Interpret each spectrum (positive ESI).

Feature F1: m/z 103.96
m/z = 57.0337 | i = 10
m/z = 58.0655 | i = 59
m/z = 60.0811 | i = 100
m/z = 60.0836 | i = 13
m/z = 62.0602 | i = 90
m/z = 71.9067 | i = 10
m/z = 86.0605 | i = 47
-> No formula scored well. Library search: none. RT = 6.7 min

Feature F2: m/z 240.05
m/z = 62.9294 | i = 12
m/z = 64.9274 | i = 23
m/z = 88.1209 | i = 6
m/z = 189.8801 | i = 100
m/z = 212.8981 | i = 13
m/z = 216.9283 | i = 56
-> Reads as inorganic or metal-containing ion. RT = 6.8 min

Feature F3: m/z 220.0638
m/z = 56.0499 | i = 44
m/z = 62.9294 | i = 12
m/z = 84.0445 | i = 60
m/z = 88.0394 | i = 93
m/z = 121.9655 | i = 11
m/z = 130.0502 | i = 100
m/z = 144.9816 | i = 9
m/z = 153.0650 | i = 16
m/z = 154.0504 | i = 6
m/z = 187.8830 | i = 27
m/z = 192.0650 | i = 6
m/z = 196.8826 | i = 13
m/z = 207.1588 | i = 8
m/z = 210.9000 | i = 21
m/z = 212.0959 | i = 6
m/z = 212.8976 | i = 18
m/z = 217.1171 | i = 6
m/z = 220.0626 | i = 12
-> Small ions: 130.0502 C5H8NO3+, 88.0394 C3H6NO2+, 84.0445 C4H6NO+, 56.0499 C3H6N+. Often a marker: 84.0445 (glutamate or glutamine fragment); isomers are possible. No formula scored well. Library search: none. RT = 6.8 min

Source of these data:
Species: Homo sapiens
Instrument: Q Exactive
Material: urine
Clinical group: resistant hypertension patients
Method: pHILIC, Q Exactive, positive mode MS/MS
Extract: chloroform/methanol/water (1:3:1)
Smoking: NonSmoker
Title: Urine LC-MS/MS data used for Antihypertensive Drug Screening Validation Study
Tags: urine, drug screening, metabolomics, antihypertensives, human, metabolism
